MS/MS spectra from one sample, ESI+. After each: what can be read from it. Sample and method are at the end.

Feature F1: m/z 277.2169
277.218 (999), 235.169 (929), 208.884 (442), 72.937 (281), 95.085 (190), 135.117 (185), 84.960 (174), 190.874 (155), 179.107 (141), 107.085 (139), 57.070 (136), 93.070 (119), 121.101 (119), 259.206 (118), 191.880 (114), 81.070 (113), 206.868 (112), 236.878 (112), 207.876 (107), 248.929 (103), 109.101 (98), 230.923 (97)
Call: Ion C18H29O2+, likely [M+H]+ of C18H28O2; structure open. (p = 0.72) The spectrum may be mixed. RT 14.9 min. CE 32.
Peaks:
  57.070 C4H9+
  81.070 C6H9+
  93.070 C7H9+
  95.085 C7H11+
  107.085 C8H11+
  109.101 C8H13+
  121.101 C9H13+
  135.117 C10H15+
  179.107 C11H15O2+
  235.169 C15H23O2+
  259.206 C18H27O+
  277.218 precursor

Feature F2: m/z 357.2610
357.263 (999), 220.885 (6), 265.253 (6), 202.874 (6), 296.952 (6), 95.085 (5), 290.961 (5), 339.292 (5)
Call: Ion formula C18H38NaO5+; adduct and structure open. This ion alone may not settle the call. The spectrum may be mixed. RT 14.9 min. CE 32.

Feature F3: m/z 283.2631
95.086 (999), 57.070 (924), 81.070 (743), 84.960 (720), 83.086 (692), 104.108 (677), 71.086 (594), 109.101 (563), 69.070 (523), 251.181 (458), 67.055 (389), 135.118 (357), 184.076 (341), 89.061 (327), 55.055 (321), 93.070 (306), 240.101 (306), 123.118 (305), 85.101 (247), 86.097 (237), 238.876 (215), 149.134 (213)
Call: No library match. No confident formula. By mass alone: 109.101 C8H13+, 95.086 C7H11+, 85.101 C6H13+, 83.086 C6H11+, 81.070 C6H9+, 71.086 C5H11+, 69.070 C5H9+, 67.055 C5H7+, 57.070 C4H9+, 55.055 C4H7+. The spectrum may be mixed. RT 14.9 min. CE 32.

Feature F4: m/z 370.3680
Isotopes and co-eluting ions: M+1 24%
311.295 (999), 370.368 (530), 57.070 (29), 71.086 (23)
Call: Likely Choline stearate, CCCCCCCCCCCCCCCCCC(=O)OCC[N+](C)(C)C or a close isomer (C23H48NO2, [M]+). Class: Organonitrogen compounds. (p = 0.79). RT 14.9 min. CE 32.
Peaks:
  311.295 C20H39O2+
  370.368 precursor
Structure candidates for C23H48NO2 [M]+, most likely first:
  Choline stearate, CCCCCCCCCCCCCCCCCC(=O)OCC[N+](C)(C)C: 0.79
  not listed: 0.21

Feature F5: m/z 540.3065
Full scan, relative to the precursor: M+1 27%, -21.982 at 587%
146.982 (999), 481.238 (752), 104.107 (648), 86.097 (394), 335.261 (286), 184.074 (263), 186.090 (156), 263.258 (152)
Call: Tentatively the lipid LPC 18:3 (C26H48NO7P, [M+Na]+). (p = 0.62). RT 14.9 min. CE 32.
Peaks:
  86.097 C5H12N+
  104.107 C5H14NO+
  146.982 C2H5NaO4P+
  335.261 C24H33N+•

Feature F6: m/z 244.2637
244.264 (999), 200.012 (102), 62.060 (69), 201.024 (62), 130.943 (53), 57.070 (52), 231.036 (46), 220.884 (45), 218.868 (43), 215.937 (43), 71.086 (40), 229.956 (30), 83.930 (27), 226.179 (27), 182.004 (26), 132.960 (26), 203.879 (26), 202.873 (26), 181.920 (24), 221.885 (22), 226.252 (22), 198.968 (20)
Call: Ion C15H34NO+, likely [M+H]+ of C15H33NO; structure open. The spectrum may be mixed. RT 14.9 min. CE 32.

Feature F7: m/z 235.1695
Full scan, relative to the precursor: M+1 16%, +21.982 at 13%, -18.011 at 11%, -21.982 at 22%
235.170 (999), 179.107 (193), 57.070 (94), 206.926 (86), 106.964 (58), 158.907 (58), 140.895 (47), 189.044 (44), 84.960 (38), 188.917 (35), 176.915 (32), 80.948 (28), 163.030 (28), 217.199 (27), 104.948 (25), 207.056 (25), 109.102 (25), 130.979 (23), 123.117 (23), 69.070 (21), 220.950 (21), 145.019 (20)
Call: Ion formula C15H23O2+; adduct and structure open. RT 14.8 min. CE 32.

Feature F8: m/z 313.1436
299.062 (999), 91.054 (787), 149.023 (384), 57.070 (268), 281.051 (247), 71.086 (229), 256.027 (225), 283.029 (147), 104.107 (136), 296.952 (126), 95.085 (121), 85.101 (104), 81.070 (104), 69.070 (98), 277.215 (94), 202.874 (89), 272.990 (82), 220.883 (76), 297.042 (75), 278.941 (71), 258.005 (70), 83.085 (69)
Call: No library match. No confident formula. By mass alone: 104.107 C5H14NO+, 95.085 C7H11+, 91.054 C7H7+, 85.101 C6H13+, 83.085 C6H11+, 81.070 C6H9+, 71.086 C5H11+, 69.070 C5H9+, 57.070 C4H9+. Possible markers: 91.054 (benzyl or tropylium). The spectrum may be mixed. RT 14.9 min. CE 32.

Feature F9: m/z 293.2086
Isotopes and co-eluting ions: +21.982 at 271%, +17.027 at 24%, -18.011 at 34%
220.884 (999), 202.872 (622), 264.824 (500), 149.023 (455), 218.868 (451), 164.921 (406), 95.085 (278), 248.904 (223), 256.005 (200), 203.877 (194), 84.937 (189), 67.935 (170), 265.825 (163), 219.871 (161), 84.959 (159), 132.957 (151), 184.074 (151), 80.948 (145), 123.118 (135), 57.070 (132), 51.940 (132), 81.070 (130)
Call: Reads as inorganic or metal-containing ion. (p = 0.80). RT 14.9 min. CE 32.

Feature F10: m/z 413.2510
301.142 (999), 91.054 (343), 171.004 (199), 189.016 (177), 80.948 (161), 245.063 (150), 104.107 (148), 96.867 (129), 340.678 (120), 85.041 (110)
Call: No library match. No confident formula. By mass alone: 104.107 C5H14NO+, 91.054 C7H7+. Possible markers: 91.054 (benzyl or tropylium). The spectrum may be mixed. RT 14.9 min. CE 32.

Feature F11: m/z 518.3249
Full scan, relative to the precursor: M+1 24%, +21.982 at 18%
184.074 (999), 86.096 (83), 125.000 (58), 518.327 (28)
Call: Ion C26H49NO7P+, likely [M+H]+ of C26H48NO7P; structure open. (p = 0.78). RT 14.9 min. CE 32.
Peaks:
  86.096 C5H12N+
  125.000 C2H6O4P+
  184.074 C5H15NO4P+
  518.327 precursor

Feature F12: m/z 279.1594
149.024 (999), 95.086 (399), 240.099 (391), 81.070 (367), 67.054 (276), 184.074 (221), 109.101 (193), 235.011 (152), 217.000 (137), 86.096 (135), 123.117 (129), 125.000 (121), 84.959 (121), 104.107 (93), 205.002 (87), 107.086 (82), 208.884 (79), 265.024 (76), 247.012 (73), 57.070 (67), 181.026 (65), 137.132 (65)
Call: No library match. No confident formula. By mass alone: 137.132 C10H17+, 123.117 C9H15+, 109.101 C8H13+, 107.086 C8H11+, 104.107 C5H14NO+, 95.086 C7H11+, 86.096 C5H12N+, 81.070 C6H9+, 67.054 C5H7+, 57.070 C4H9+. The spectrum may be mixed. RT 14.9 min. CE 32.

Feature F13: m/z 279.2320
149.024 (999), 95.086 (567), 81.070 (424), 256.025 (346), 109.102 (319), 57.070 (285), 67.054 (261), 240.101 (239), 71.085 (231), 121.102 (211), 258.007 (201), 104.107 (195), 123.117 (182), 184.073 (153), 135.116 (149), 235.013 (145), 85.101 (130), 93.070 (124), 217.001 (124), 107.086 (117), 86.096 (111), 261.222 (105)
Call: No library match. No confident formula. By mass alone: 135.116 C10H15+, 123.117 C9H15+, 107.086 C8H11+, 95.086 C7H11+, 93.070 C7H9+, 86.096 C5H12N+, 85.101 C6H13+, 81.070 C6H9+, 71.085 C5H11+, 67.054 C5H7+, 57.070 C4H9+. The spectrum may be mixed. RT 14.9 min. CE 32.

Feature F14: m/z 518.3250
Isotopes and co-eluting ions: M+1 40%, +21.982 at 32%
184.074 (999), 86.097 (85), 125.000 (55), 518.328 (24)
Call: Ion C26H49NO7P+, likely [M+H]+ of C26H48NO7P; structure open. Class: Glycerophospholipids. (p = 0.77). RT 14.9 min. CE 32.
Peaks:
  86.097 C5H12N+
  125.000 C2H6O4P+
  184.074 C5H15NO4P+
  518.328 precursor

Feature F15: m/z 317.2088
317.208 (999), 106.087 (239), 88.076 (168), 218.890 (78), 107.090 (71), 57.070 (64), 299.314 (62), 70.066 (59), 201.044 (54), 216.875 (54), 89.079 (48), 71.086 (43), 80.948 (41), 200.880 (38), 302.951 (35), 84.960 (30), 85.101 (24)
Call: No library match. No confident formula. By mass alone: 106.087 C4H12NO2+, 88.076 C4H10NO+, 85.101 C6H13+, 71.086 C5H11+, 70.066 C4H8N+, 57.070 C4H9+. Possible markers: 70.066 (proline immonium). The spectrum may be mixed. RT 14.9 min. CE 32.

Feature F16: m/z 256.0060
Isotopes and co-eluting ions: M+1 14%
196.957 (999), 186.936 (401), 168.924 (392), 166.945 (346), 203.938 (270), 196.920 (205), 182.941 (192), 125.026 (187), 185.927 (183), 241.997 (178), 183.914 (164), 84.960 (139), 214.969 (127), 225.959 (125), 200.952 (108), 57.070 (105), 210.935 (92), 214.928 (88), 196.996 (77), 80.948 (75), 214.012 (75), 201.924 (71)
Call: Reads as inorganic or metal-containing ion. (p = 0.80). RT 14.9 min. CE 32.

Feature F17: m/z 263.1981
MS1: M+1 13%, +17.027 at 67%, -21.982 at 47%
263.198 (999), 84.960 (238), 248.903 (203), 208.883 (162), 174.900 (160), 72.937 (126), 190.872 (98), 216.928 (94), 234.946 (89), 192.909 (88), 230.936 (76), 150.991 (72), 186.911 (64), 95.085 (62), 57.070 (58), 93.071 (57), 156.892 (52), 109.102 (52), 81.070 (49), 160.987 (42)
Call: Ion formula C15H28NaO2+; adduct and structure open. This ion alone may not settle the call. RT 14.9 min. CE 32.

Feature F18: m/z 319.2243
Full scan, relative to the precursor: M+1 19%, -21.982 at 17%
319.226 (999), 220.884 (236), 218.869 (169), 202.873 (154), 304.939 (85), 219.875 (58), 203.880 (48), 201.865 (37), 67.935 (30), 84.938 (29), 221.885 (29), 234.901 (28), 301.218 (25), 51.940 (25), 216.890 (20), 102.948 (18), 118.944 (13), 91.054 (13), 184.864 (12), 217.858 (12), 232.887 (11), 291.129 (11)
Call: Best ion formula, uncertain: C18H32NaO3+. This ion alone may not settle the call. RT 14.9 min. CE 32.

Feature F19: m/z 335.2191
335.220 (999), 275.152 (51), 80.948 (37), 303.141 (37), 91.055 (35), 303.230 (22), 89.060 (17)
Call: Ion formula C18H32NaO4+; adduct and structure open. This ion alone may not settle the call. The spectrum may be mixed. RT 14.8 min. CE 32.

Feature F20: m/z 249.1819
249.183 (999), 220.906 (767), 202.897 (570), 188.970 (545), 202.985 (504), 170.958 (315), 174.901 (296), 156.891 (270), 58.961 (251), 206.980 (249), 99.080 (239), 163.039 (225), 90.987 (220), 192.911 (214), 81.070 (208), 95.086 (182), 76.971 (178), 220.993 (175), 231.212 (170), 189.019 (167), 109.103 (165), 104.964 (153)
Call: Reads as inorganic or metal-containing ion. (p = 0.80) The spectrum may be mixed. RT 14.9 min. CE 32.

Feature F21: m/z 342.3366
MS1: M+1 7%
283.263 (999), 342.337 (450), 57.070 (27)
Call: [M]+ of C21H44NO2; a weak lead is hexadecanoylcholine, CCCCCCCCCCCCCCCC(=O)OCC[N+](C)(C)C or something close to it. Class: Organonitrogen compounds. (p = 0.52). RT 14.8 min. CE 32.
Peaks:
  283.263 C18H35O2+
  342.337 precursor
Structure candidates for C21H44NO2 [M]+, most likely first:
  hexadecanoylcholine, CCCCCCCCCCCCCCCC(=O)OCC[N+](C)(C)C: 0.41
  not listed: 0.59

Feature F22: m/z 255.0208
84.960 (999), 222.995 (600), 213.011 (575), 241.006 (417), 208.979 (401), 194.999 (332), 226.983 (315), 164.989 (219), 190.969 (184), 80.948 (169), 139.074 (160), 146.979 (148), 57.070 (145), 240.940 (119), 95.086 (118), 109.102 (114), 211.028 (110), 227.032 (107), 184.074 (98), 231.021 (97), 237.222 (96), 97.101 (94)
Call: Probably not a sample metabolite as such: calcium adduct ion, CaC6H15O6S+. (p = 0.57) The spectrum may be mixed. RT 14.9 min. CE 32.

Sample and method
Organism or sample type: Homo sapiens
Instrument: Thermo Q Exactive HF-X Orbitrap
Preparation in this study: Seminal plasma (50 µL) extracted with methanol containing tryptophan-d5, dried, reconstituted in water-methanol; reversed-phase UPLC HSS T3 C18, Q Exactive HF-X Orbitrap.
Material: NIST SRM 1950 blood plasma
Run type: standard
This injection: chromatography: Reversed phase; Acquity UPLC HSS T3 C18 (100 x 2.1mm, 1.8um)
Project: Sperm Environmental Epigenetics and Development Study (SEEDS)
